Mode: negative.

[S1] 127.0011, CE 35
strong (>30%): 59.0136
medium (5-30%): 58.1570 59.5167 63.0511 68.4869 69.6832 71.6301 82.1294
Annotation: Composition C3H4NaO4-; not identified further. Another ion of the same compound would help confirm this. Some main peaks are unassigned, so the spectrum may be mixed. It comes off at 18.1 min.

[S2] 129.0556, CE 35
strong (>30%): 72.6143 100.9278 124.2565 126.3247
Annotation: Composition C6H9O3-; not identified further. This scan alone may not settle the call. Some main peaks are unassigned, so the spectrum may be mixed. It comes off at 18.2 min.

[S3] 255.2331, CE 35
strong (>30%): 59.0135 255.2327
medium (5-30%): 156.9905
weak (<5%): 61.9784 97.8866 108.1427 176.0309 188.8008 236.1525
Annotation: Likely formula C16H32O2 ([M-H]-, ion C16H31O2-). It comes off at 18.2 min.
Peaks:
- m/z 59.0135 C2H3O2-
- m/z 255.2327 C16H31O2- precursor
Structure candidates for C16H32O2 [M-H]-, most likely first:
- Tetradecyl acetate, CCCCCCCCCCCCCCOC(C)=O 14%
- tetradecan-2-yl acetate, CCCCCCCCCCCCC(C)OC(C)=O 3%
- tetradecan-5-yl acetate, CCCCCCCCCC(CCCC)OC(C)=O 3%
- tetradecan-6-yl acetate, CCCCCCCCC(CCCCC)OC(C)=O 3%
- other 77%

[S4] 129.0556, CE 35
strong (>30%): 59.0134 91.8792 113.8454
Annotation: Composition C6H9O3-; not identified further. It comes off at 18.1 min.

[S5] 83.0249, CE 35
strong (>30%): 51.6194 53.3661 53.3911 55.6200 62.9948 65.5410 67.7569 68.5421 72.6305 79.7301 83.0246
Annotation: Tentative composition C3H3N2O-. This scan alone may not settle the call. Some main peaks are unassigned, so the spectrum may be mixed. It comes off at 18.2 min.

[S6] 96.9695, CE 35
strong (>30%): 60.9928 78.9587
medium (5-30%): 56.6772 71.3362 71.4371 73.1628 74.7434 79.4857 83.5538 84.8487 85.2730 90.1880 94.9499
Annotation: Likely formula CH3ClO3 ([M-H]-, ion CH2ClO3-). This scan alone may not settle the call. It comes off at 18.2 min.
Peaks:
- m/z 60.9928 CHO3- (loss of HCl)
- m/z 78.9587 CClO2- (loss of H2O)
Structure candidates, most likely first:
- chloromethanetriol, OC(O)(O)Cl as [M-H]- 25%
- Carbonic acid, O=C(O)O as [M+Cl]- 8%
- other 67%

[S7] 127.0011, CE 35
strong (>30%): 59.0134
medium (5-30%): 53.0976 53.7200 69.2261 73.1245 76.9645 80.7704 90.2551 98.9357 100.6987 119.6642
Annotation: Composition C3H4NaO4-; not identified further. Another ion of the same compound would help confirm this. Some main peaks are unassigned, so the spectrum may be mixed. It comes off at 18.2 min.

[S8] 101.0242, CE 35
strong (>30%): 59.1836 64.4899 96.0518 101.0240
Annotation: Tentative composition C4H5O3-. This scan alone may not settle the call. Some main peaks are unassigned, so the spectrum may be mixed. It comes off at 18.1 min.

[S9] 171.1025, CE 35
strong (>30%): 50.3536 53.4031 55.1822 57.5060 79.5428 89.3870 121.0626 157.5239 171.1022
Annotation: Tentative composition C9H15O3-. This scan alone may not settle the call. Some main peaks are unassigned, so the spectrum may be mixed. It comes off at 18.2 min.

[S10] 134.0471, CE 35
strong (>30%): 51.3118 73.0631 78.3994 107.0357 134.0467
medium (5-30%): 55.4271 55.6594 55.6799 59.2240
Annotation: Tentative composition C5H4N5-. This scan alone may not settle the call. Some main peaks are unassigned, so the spectrum may be mixed. It comes off at 18.2 min.

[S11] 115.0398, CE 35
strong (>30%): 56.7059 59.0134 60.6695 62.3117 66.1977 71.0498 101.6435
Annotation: Likely formula C5H8O3 ([M-H]-, ion C5H7O3-). Some main peaks are unassigned, so the spectrum may be mixed. It comes off at 18.2 min.

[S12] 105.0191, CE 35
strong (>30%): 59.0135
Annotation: Composition C3H5O4-; not identified further. This scan alone may not settle the call. It comes off at 18.2 min.
Peaks:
- m/z 59.0135 C2H3O2- (loss of CH2O2)

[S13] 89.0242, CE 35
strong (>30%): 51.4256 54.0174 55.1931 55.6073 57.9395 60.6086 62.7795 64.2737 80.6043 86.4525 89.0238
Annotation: Tentative composition C3H5O3-. This scan alone may not settle the call. Some main peaks are unassigned, so the spectrum may be mixed. It comes off at 18.2 min.

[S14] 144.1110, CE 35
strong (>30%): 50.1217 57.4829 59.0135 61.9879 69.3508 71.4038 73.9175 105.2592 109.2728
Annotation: Tentative composition C8H15O2-. The selected precursor is its M+1 isotope peak. It comes off at 18.1 min.

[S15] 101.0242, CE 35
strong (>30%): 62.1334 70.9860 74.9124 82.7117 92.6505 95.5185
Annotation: Composition C4H5O3-; not identified further. This scan alone may not settle the call. Some main peaks are unassigned, so the spectrum may be mixed. It comes off at 18.2 min.

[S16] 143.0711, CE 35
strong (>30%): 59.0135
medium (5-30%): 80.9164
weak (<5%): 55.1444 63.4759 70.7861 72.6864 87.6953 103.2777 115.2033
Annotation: Likely formula C7H12O3 ([M-H]-, ion C7H11O3-). The spectrum may be mixed. It comes off at 18.2 min.
Peaks:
- m/z 59.0135 C2H3O2- (loss of C5H8O)

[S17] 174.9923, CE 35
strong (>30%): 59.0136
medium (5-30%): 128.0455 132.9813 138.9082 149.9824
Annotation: Precursor loses C2H2O to 132.9813. Formula: undetermined. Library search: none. It comes off at 18.2 min.

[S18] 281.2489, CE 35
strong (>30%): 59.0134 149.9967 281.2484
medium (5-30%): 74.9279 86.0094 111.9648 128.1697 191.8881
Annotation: Tentative composition C18H33O2-. Some main peaks are unassigned, so the spectrum may be mixed. It comes off at 18.2 min.

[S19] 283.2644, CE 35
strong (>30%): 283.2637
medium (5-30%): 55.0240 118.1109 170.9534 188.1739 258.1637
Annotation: Tentative composition C18H35O2-. It comes off at 18.2 min.

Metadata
Organism or sample type: Vibrio cholerae
Acquired on: Thermo Fusion Orbitrap
Sample metadata: strain: N16961 background; material: bacterial cells; method: hilic neg; factor: mutanat; sample source: Bacterial origin
Title: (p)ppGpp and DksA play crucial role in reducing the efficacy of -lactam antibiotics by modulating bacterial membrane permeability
